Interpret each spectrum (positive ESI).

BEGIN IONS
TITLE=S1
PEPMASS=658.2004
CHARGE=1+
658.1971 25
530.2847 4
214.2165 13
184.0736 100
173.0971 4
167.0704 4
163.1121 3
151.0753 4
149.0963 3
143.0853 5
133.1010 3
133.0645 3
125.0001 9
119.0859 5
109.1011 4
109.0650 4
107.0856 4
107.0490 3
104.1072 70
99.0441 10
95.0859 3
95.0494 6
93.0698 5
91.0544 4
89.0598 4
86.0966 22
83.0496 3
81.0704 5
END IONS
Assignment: Low-mass fragments fit 119.0859 C9H11+, 104.1072 C5H14NO+, 99.0441 C5H7O2+, 95.0494 C6H7O+, 86.0966 C5H12N+. Possible markers: 104.1072 (choline). No formula scored well. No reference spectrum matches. Eluted at 491 s.

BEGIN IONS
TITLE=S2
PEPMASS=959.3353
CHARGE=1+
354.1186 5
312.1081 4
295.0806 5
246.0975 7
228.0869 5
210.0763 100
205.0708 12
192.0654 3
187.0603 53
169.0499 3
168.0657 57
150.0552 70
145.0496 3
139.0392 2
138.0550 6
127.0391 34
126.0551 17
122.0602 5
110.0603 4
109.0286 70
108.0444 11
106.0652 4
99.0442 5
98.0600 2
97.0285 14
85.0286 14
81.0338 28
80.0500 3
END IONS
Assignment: Low-mass fragments fit 168.0657 C8H10NO3+, 138.0550 C7H8NO2+, 127.0391 C6H7O3+, 126.0551 C6H8NO2+, 122.0602 C7H8NO+, 109.0286 C6H5O2+, 108.0444 C6H6NO+, 97.0285 C5H5O2+, 85.0286 C4H5O2+, 81.0338 C5H5O+. No formula scored well. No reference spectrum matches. Eluted at 212 s.

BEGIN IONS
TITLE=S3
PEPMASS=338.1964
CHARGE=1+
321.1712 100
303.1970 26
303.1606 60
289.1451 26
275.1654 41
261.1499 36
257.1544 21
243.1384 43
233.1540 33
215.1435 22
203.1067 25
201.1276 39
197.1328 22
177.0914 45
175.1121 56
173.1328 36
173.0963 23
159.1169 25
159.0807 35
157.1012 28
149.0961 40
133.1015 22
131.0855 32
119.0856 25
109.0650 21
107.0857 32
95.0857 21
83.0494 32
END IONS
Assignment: Likely formula C18H24O5 ([M+NH4]+, ion C18H28NO5+). Estimated probability 1.00. Eluted at 510 s.
Assigned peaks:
83.0494 C5H7O+
95.0857 C7H11+
107.0857 C8H11+
109.0650 C7H9O+
119.0856 C9H11+
131.0855 C10H11+
133.1015 C10H13+
149.0961 C10H13O+
157.1012 C12H13+
159.0807 C11H11O+
159.1169 C12H15+
173.0963 C12H13O+
173.1328 C13H17+
175.1121 C12H15O+
177.0914 C11H13O2+
197.1328 C15H17+
201.1276 C14H17O+
203.1067 C13H15O2+
215.1435 C15H19O+
233.1540 C15H21O2+
243.1384 C16H19O2+
257.1544 C17H21O2+
275.1654 C17H23O3+

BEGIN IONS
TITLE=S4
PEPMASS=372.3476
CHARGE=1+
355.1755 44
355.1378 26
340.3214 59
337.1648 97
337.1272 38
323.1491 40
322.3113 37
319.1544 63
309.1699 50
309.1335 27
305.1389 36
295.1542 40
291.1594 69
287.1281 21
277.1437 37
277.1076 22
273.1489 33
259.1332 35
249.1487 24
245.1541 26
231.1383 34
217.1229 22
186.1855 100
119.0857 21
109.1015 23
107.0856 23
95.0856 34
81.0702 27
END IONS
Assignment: Tentative composition C22H46NO3+. Much of the strong signal is not assigned to this ion. Eluted at 396 s.

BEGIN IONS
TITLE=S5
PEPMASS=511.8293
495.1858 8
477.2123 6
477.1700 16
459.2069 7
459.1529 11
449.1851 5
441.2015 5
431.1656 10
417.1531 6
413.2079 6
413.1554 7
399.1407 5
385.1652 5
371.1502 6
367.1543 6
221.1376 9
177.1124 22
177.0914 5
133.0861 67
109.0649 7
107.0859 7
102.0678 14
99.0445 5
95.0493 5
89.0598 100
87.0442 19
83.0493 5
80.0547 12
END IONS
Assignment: Low-mass fragments fit 133.0861 C6H13O3+, 109.0649 C7H9O+, 107.0859 C8H11+, 99.0445 C5H7O2+, 95.0493 C6H7O+, 89.0598 C4H9O2+, 87.0442 C4H7O2+, 83.0493 C5H7O+. Possible markers: 133.0861 (polyethylene glycol unit), 89.0598 (polyethylene glycol unit). No formula scored well. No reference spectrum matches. Eluted at 324 s.

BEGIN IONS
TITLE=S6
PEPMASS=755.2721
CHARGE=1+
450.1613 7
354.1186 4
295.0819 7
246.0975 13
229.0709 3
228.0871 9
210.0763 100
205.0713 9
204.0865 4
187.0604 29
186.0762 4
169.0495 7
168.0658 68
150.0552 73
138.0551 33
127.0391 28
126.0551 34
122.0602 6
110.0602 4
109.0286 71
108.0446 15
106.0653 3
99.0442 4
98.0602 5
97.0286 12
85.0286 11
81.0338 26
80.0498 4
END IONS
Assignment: Tentative composition C30H47N2O20+. Estimated probability 0.55. Eluted at 198 s.
Assigned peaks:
80.0498 C5H6N+
81.0338 C5H5O+
85.0286 C4H5O2+
97.0286 C5H5O2+
98.0602 C5H8NO+
99.0442 C5H7O2+
108.0446 C6H6NO+
109.0286 C6H5O2+
110.0602 C6H8NO+
122.0602 C7H8NO+
126.0551 C6H8NO2+
127.0391 C6H7O3+
138.0551 C7H8NO2+
150.0552 C8H8NO2+
168.0658 C8H10NO3+
169.0495 C8H9O4+
187.0604 C8H11O5+
205.0713 C8H13O6+
210.0763 C10H12NO4+
228.0871 C10H14NO5+
246.0975 C10H16NO6+
295.0819 C14H15O7+
450.1613 C18H28NO12+

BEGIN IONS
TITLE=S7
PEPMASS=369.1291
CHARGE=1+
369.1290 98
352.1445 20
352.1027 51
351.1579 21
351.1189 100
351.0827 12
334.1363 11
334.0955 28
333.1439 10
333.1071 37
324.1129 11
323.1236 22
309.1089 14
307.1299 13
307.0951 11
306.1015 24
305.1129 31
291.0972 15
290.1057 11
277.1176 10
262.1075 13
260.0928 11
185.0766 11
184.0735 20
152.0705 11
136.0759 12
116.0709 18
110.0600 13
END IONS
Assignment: Mass differences fit NH3 to 352.1027, H2O to 351.1189, 2 H2O to 333.1071, CH2O2 + H2O to 305.1129. Low-mass fragments fit 152.0705 C8H10NO2+, 136.0759 C8H10NO+, 116.0709 C5H10NO2+, 110.0600 C6H8NO+. No formula scored well. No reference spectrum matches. Eluted at 69 s.

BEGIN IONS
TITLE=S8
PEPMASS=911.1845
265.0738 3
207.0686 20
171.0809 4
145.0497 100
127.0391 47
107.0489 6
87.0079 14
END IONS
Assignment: Low-mass fragments fit 145.0497 C6H9O4+, 127.0391 C6H7O3+, 107.0489 C7H7O+, 87.0079 C3H3O3+. No formula scored well. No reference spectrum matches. Eluted at 446 s.

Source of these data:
Source given for the study: Ocean Environmental Samples
MS platform: Q Exactive
Method: Q Exactive
Project: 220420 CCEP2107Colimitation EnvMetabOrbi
